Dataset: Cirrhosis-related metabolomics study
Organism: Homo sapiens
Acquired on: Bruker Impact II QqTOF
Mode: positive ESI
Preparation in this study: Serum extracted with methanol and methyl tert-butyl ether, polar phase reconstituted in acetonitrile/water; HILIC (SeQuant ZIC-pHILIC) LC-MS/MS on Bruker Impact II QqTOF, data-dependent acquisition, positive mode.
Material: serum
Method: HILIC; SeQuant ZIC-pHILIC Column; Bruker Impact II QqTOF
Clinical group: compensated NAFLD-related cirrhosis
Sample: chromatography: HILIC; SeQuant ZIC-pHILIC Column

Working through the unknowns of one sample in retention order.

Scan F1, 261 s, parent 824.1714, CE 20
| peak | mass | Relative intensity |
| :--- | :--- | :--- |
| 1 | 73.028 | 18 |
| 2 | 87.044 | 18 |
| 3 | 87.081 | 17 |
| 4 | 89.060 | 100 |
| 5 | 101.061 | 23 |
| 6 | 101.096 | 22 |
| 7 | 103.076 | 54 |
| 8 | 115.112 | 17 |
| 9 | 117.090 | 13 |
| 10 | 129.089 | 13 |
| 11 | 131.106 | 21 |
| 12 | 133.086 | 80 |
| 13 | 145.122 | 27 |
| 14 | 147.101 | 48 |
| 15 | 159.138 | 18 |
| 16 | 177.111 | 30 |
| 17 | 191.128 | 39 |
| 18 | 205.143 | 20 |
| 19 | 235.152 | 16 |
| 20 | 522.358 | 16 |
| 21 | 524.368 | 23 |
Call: By mass alone: 89.060 C4H9O2+, 87.044 C4H7O2+, 73.028 C3H5O2+. The spectrum may be mixed.

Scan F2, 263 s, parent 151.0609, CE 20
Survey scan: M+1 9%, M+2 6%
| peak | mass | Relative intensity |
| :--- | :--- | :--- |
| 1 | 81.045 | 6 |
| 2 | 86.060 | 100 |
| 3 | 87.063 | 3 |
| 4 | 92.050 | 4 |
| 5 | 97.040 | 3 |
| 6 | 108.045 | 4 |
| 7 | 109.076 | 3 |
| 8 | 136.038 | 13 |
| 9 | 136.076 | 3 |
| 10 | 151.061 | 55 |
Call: Ion C5H12NO2S+, likely [M+H]+ of C5H11NO2S; structure open. What was isolated is the M+1 isotope of that ion. (p = 0.91)

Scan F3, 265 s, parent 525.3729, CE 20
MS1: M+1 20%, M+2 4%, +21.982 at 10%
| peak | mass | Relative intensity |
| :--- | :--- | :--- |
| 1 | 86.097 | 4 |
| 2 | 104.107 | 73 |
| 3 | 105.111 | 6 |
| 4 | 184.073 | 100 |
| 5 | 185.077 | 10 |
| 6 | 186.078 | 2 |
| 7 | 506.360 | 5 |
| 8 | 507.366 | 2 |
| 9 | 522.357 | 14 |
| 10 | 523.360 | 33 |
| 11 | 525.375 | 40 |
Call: The ion is C26H55NO7P+. What was isolated is the M+1 isotope of that ion. (p = 0.98)

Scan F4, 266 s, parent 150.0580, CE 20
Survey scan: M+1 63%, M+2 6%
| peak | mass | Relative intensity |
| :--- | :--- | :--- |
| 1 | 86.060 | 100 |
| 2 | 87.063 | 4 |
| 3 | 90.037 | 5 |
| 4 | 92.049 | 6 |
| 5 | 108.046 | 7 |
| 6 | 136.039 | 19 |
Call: By mass alone: 86.060 C4H8NO+.

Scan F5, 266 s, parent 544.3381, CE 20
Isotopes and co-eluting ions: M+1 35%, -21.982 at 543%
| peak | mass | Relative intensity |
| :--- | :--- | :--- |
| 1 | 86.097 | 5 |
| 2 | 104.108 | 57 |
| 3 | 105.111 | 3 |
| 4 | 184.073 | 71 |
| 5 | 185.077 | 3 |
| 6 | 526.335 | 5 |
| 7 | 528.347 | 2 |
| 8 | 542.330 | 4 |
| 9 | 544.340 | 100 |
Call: Probably LPC 20:4, C28H50NO7P, as [M+H]+. (p = 0.87).
Peaks: 544.340 precursor | 526.335 C28H49NO6P+ (H2O lost) | 184.073 C5H15NO4P+ | 104.108 C5H14NO+ | 86.097 C5H12N+

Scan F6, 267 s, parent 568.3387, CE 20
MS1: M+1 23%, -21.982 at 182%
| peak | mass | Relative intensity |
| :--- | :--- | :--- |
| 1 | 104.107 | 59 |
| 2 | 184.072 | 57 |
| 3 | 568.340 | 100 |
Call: Ion C30H51NO7P+, likely [M+H]+ of C30H50NO7P; structure open. (p = 0.85).
Peaks: 568.340 precursor | 184.072 C5H15NO4P+ | 104.107 C5H14NO+

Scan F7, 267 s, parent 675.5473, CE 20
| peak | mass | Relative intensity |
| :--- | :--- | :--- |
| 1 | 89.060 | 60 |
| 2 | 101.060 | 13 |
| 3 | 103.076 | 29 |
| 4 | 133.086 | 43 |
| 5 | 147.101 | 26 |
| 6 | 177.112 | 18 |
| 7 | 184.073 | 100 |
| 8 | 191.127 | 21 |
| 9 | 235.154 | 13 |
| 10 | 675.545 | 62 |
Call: Probably SM 32:1;O2, C37H75N2O6P, as [M+H]+. (p = 0.77) The spectrum may be mixed.
Peaks: 675.545 precursor | 184.073 C5H15NO4P+ | 147.101 C7H15O3+ | 103.076 C5H11O2+ | 101.060 C5H9O2+

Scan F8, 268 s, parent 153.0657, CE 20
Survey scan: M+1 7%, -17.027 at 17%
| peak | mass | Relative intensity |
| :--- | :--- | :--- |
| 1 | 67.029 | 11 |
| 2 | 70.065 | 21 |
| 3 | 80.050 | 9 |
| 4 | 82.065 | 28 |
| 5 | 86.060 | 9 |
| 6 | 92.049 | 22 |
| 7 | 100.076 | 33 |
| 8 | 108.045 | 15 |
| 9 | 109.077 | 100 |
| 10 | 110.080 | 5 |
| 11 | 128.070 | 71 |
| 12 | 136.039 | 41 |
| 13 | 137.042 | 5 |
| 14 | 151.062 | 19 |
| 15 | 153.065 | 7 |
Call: Tentatively N1-Methyl-4-pyridone-3-carboxamide, Cn1ccc(=O)c(C(N)=O)c1 (C7H8N2O2, [M+H]+). (p = 0.69).
Chance of each structure for C7H8N2O2 [M+H]+: N1-Methyl-4-pyridone-3-carboxamide, Cn1ccc(=O)c(C(N)=O)c1 69% | 3,4-Diaminobenzoic acid, Nc1ccc(C(=O)O)cc1N 4% | something else 27%
Peaks: 136.039 C7H6NO2+ (NH3 lost) | 109.077 C6H9N2+ (CO2 lost) | 108.045 C6H6NO+ (CH3NO lost) | 92.049 C6H6N+ (CH3NO2 lost) | 86.060 C4H8NO+ (C3HNO lost) | 82.065 C5H8N+ (C2HNO2 lost) | 80.050 C5H6N+ (C2H3NO2 lost) | 70.065 C4H8N+ (C3HNO2 lost) | 67.029 C3H3N2+ (C4H6O2 lost)

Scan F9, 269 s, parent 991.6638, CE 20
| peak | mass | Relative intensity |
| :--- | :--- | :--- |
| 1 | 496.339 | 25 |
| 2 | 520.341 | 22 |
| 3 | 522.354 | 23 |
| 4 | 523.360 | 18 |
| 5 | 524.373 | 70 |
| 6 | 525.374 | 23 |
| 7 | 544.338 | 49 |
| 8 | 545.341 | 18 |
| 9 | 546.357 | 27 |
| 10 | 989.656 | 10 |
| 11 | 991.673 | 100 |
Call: The ion is C48H101N2O14P2+. This scan alone may not settle the call. Much of the strong signal is not assigned to this ion.

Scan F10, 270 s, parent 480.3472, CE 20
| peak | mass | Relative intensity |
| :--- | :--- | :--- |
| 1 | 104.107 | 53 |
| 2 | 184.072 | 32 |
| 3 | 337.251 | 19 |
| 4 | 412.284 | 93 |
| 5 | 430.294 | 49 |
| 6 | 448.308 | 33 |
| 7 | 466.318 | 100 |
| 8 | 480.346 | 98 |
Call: Ion C24H51NO6P+, likely [M+H]+ of C24H50NO6P; structure open. This scan alone may not settle the call. (p = 0.77).
Peaks: 480.346 precursor | 412.284 C19H43NO6P+ (C5H8 lost) | 337.251 C17H38O4P+ (C7H13NO2 lost) | 184.072 C5H15NO4P+ | 104.107 C5H14NO+

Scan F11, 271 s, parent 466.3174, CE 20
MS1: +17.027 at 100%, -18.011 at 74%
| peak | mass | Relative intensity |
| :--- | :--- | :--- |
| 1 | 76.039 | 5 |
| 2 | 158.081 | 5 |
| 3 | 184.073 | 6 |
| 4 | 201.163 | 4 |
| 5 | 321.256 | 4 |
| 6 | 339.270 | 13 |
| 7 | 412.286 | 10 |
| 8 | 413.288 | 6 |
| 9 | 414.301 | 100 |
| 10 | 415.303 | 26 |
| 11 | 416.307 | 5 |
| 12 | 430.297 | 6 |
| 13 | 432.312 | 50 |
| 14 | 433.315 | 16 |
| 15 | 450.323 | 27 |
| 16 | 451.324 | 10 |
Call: Ion formula probably C26H44NO6+.

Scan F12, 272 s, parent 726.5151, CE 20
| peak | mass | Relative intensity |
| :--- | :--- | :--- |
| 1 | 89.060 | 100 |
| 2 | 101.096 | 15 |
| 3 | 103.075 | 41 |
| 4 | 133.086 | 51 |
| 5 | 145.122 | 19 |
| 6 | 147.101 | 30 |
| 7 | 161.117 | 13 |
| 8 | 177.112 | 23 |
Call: Candidate ion formulas, none certain: C40H72NO10+ (100% of fragment height). By mass alone: 89.060 C4H9O2+. The spectrum may be mixed.

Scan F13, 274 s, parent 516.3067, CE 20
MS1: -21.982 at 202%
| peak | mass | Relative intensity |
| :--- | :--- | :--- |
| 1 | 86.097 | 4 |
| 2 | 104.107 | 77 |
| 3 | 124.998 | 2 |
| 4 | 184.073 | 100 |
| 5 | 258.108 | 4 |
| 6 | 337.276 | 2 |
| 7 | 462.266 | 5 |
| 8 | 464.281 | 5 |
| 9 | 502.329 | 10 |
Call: A weak lead: LPC 18:4, C26H46NO7P, [M+H]+. (p = 0.69).
Peaks: 464.281 C22H43NO7P+ (C4H4 lost) | 462.266 C22H41NO7P+ (C4H6 lost) | 258.108 C8H21NO6P+ | 184.073 C5H15NO4P+ | 104.107 C5H14NO+ | 86.097 C5H12N+

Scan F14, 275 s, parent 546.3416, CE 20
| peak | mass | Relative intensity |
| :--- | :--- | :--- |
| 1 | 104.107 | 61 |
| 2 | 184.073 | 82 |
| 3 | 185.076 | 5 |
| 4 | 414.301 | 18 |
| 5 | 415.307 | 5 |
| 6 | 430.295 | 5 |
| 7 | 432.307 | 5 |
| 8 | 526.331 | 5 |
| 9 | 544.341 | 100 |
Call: Neutral losses: C5H8O4 to 414.301. By mass alone: 104.107 C5H14NO+.

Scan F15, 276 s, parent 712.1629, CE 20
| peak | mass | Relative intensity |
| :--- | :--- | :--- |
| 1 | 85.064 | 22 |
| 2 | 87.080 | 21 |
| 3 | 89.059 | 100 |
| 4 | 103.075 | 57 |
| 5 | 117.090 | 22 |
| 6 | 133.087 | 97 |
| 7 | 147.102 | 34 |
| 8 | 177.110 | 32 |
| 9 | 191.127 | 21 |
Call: Candidate ion formulas, none certain: C30H34NO19+ (100% of fragment height). By mass alone: 89.059 C4H9O2+. The spectrum may be mixed.

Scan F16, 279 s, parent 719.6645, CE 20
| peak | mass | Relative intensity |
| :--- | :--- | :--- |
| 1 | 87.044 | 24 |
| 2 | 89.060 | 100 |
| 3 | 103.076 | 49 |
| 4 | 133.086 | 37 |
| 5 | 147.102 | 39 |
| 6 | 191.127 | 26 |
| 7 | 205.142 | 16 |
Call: By mass alone: 89.060 C4H9O2+, 87.044 C4H7O2+. The spectrum may be mixed.

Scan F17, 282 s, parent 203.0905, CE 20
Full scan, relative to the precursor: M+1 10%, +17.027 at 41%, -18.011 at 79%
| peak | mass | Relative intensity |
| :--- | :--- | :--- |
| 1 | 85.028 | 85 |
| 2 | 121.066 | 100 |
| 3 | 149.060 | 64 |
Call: Ion C9H15O5+, likely [M+H]+ of C9H14O5; structure open. This ion alone may not settle the call. (p = 0.87).
Peaks: 149.060 C9H9O2+ (3 H2O lost) | 121.066 C8H9O+ (CH6O4 lost) | 85.028 C4H5O2+ (C5H10O3 lost)

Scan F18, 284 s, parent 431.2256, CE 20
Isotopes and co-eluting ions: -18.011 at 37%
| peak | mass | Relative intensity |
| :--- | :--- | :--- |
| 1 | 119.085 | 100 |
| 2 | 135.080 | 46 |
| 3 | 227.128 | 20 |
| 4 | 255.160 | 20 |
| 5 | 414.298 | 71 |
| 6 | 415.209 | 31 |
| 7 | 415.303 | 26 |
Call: Ion formula probably C21H35O9+. This spectrum alone may not be enough to confirm it. (p = 0.53).
Peaks: 255.160 C14H23O4+ (C7H12O5 lost) | 227.128 C12H19O4+ | 135.080 C9H11O+ | 119.085 C9H11+

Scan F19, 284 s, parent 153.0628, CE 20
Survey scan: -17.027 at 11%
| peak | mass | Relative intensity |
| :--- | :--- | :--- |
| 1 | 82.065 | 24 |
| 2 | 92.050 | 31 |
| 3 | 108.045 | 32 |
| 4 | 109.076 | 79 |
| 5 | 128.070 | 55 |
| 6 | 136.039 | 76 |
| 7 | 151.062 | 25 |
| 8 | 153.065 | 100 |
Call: Ion C7H9N2O2+, likely [M+H]+ of C7H8N2O2; structure open. (p = 0.88).
Chance of each structure for C7H8N2O2 [M+H]+: N1-Methyl-4-pyridone-3-carboxamide, Cn1ccc(=O)c(C(N)=O)c1 41% | 3,5-diaminobenzoic acid, Nc1cc(N)cc(C(=O)O)c1 6% | something else 53%
Peaks: 136.039 C7H6NO2+ (NH3 lost) | 109.076 C6H9N2+ (CO2 lost) | 108.045 C6H6NO+ (CH3NO lost) | 92.050 C6H6N+ (CH3NO2 lost) | 82.065 C5H8N+ (C2HNO2 lost)
